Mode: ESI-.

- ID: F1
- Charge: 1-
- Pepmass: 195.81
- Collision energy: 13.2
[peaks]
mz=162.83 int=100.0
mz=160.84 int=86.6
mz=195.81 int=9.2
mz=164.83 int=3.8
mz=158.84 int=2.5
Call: Likely inorganic or metal-containing ion. A better scan would help confirm this. Estimated probability 0.76. Elutes at 4 s.

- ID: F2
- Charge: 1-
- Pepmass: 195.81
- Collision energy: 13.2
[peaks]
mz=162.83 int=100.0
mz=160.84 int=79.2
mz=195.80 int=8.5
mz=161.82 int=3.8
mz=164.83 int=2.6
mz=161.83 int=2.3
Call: Likely inorganic or metal-containing ion. A better scan would help confirm this. Estimated probability 0.77. Elutes at 40 s.

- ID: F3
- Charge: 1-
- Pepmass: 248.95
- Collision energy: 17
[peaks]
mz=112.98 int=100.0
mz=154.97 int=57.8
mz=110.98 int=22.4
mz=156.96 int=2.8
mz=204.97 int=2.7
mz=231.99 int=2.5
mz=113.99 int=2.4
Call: Likely inorganic or metal-containing ion. A better scan would help confirm this. Estimated probability 0.77. Elutes at 72 s.

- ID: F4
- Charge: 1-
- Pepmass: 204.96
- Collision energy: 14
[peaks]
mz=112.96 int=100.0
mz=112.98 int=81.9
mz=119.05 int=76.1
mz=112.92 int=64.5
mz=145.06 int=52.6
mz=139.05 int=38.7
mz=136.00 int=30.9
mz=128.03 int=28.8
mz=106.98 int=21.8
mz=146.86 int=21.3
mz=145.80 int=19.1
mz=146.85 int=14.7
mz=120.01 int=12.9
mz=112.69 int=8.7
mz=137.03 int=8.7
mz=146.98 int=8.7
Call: Tentative composition C2H7O7P2-. A better scan would help confirm this. Elutes at 70 s.

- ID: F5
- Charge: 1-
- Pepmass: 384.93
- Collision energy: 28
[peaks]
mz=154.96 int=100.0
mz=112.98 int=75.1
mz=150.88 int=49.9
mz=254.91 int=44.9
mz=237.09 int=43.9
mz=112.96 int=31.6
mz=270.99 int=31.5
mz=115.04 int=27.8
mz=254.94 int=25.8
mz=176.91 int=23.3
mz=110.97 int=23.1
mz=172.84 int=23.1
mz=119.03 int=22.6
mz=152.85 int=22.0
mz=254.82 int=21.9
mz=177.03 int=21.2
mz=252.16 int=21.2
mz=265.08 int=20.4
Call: Likely inorganic or metal-containing ion. A better scan would help confirm this. Estimated probability 0.78. Elutes at 83 s.

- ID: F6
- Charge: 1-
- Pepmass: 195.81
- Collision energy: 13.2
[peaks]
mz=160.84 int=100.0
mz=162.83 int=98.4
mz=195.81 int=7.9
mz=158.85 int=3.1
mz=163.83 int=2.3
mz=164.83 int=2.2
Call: Likely inorganic or metal-containing ion. A better scan would help confirm this. Estimated probability 0.78. Elutes at 17 s.

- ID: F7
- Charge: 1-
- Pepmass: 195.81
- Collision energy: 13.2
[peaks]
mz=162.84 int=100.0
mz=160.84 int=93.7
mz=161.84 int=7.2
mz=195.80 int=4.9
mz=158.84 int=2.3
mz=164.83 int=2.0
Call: Likely inorganic or metal-containing ion. A better scan would help confirm this. Estimated probability 0.76. Elutes at 53 s.

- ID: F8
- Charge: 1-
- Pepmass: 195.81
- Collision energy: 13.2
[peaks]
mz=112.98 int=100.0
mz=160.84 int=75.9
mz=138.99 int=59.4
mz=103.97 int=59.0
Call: Likely inorganic or metal-containing ion. A better scan would help confirm this. Estimated probability 0.76. Elutes at 66 s.

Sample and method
Organism: Homo sapiens
MS platform: Agilent 6550 QTOF
Sample: method: RPLC negative mode; material: follicular fluid; sample source: Follicular fluid; fertility status: Control
Data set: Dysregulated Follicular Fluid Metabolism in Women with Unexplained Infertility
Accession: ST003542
